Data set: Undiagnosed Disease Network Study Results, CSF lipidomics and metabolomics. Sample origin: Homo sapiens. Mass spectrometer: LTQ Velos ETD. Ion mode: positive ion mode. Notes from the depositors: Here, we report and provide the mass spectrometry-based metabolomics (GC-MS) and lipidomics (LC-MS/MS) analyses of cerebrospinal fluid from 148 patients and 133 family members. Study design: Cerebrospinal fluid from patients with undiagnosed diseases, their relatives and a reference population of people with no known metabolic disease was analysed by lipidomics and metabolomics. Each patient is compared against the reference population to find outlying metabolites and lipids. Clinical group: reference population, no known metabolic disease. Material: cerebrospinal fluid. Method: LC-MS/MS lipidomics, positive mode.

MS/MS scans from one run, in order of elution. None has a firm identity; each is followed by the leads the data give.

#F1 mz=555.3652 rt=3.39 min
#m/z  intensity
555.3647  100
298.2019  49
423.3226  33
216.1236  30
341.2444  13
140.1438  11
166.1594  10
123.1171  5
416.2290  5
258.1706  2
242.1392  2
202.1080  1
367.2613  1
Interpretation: Mass differences fit C5H8O4 to 423.3226. By mass alone: 166.1594 C11H20N+, 140.1438 C9H18N+, 123.1171 C9H15+. Ranked ion formulas (unconfirmed): C29H51N2O8+ (98% of fragment height). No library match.

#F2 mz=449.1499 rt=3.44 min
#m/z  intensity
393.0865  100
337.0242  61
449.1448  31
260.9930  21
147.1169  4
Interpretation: Mass differences fit C4H8 to 393.0865. Ranked ion formulas (unconfirmed): C20H25N4O6S+ (93% of fragment height). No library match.

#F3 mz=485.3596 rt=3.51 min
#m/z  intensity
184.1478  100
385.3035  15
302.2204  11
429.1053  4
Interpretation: Tentative composition C26H49N2O6+. This scan alone may not settle the call. Much of the strong signal is not assigned to this ion.

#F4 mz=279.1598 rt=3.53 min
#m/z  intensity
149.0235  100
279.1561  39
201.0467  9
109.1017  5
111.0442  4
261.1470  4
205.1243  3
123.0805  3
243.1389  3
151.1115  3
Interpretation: Likely formula C16H22O4 ([M+H]+, ion C16H23O4+). (p = 0.88).
Candidates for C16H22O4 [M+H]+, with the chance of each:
  0.30 Dibutyl phthalate, CCCCOC(=O)c1ccccc1C(=O)OCCCC
  0.08 Diisobutyl phthalate, CC(C)COC(=O)c1ccccc1C(=O)OCC(C)C
  0.05 MEHP, CCCCC(CC)COC(=O)c1ccccc1C(=O)O
  0.05 Octyl hydrogen phthalate, CCCCCCCCOC(=O)c1ccccc1C(=O)O
  0.52 none of these
Fragment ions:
  m/z 109.1017 C8H13+
  m/z 111.0442 C6H7O2+
  m/z 149.0235 C8H5O3+

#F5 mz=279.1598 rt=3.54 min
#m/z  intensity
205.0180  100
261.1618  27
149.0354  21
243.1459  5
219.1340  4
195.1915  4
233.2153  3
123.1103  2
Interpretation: The ion is C16H23O4+. This scan alone may not settle the call. Much of the strong signal is not assigned to this ion.

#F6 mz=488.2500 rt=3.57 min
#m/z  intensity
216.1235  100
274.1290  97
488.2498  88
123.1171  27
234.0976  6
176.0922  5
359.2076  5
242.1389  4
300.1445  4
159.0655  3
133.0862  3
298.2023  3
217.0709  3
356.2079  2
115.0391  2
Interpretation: Tentative composition C23H38NO10+. (p = 0.69).
Fragment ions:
  m/z 123.1171 C9H15+
  m/z 176.0922 C7H14NO4+
  m/z 216.1235 C10H18NO4+
  m/z 234.0976 C9H16NO6+
  m/z 274.1290 C12H20NO6+
  m/z 359.2076 C18H31O7+
  m/z 488.2498 precursor

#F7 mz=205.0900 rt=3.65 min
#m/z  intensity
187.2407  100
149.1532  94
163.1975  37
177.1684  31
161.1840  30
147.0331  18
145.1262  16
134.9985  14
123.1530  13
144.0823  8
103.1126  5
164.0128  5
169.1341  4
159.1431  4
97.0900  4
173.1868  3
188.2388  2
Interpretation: By mass alone: 103.1126 C6H15O+. Formula: undetermined. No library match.

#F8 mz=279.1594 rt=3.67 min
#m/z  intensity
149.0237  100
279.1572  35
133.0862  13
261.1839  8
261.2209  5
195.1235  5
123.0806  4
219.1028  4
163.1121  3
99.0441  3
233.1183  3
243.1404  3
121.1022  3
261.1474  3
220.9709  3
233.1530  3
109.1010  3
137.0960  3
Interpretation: Likely formula C16H22O4 ([M+H]+, ion C16H23O4+). (p = 1.00).
Candidates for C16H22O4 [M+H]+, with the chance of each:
  0.27 Dibutyl phthalate, CCCCOC(=O)c1ccccc1C(=O)OCCCC
  0.04 Octyl hydrogen phthalate, CCCCCCCCOC(=O)c1ccccc1C(=O)O
  0.04 Diisobutyl phthalate, CC(C)COC(=O)c1ccccc1C(=O)OCC(C)C
  0.65 none of these
Fragment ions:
  m/z 149.0237 C8H5O3+
  m/z 279.1572 precursor

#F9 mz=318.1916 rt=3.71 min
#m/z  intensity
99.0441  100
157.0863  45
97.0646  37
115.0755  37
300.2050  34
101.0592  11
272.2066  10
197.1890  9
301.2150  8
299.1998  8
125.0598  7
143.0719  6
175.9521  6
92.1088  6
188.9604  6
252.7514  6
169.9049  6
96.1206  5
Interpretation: Tentative composition C15H28NO6+. (p = 0.68).
Fragment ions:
  m/z 97.0646 C6H9O+
  m/z 99.0441 C5H7O2+
  m/z 101.0592 C5H9O2+
  m/z 115.0755 C6H11O2+
  m/z 125.0598 C7H9O2+
  m/z 157.0863 C8H13O3+
  m/z 197.1890 C13H25O+

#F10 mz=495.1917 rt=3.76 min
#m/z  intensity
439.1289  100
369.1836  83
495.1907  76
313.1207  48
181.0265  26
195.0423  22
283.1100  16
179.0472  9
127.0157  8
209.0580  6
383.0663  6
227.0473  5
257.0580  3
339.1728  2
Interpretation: Mass differences fit C4H8 to 439.1289. Ranked ion formulas (unconfirmed): C21H37O9P2+ (100% of fragment height). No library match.

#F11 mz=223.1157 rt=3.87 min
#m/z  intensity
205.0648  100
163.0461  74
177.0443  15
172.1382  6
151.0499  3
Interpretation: The ion is C13H19OS+. This scan alone may not settle the call. Much of the strong signal is not assigned to this ion.

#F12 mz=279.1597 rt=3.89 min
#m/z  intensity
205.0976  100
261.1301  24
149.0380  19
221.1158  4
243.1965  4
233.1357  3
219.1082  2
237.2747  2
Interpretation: Tentative composition C16H23O4+. This scan alone may not settle the call. Much of the strong signal is not assigned to this ion.

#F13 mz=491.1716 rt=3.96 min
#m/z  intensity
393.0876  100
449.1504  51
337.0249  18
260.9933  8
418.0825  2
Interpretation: Formula: undetermined. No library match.

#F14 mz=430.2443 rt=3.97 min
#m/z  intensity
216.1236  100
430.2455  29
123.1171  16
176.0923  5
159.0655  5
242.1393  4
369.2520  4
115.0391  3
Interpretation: [M+H]+ of C21H35NO8, probably COC(=O)CCC(=O)OCCN1C(C)(C)CC(OC(=O)CCC(=O)OC)CC1(C)C. (p = 0.76).
Candidates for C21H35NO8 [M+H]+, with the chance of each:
  0.76 COC(=O)CCC(=O)OCCN1C(C)(C)CC(OC(=O)CCC(=O)OC)CC1(C)C
  0.24 none of these
Fragment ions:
  m/z 123.1171 C9H15+
  m/z 159.0655 C7H11O4+ (piece *CCOC(=O)CCC(=O)OC)
  m/z 176.0923 C7H14NO4+
  m/z 216.1236 C10H18NO4+
  m/z 242.1393 C12H20NO4+
  m/z 430.2455 precursor

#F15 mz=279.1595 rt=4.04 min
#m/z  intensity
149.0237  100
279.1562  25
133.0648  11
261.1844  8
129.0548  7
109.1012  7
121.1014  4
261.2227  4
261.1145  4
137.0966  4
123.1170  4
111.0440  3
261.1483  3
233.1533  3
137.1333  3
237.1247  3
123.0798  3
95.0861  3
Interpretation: Likely formula C16H22O4 ([M+H]+, ion C16H23O4+). (p = 0.94).
Candidates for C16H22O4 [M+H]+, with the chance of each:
  0.30 Dibutyl phthalate, CCCCOC(=O)c1ccccc1C(=O)OCCCC
  0.07 Diisobutyl phthalate, CC(C)COC(=O)c1ccccc1C(=O)OCC(C)C
  0.05 MEHP, CCCCC(CC)COC(=O)c1ccccc1C(=O)O
  0.58 none of these
Fragment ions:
  m/z 109.1012 C8H13+
  m/z 129.0548 C6H9O3+
  m/z 133.0648 C9H9O+
  m/z 149.0237 C8H5O3+
  m/z 279.1562 precursor
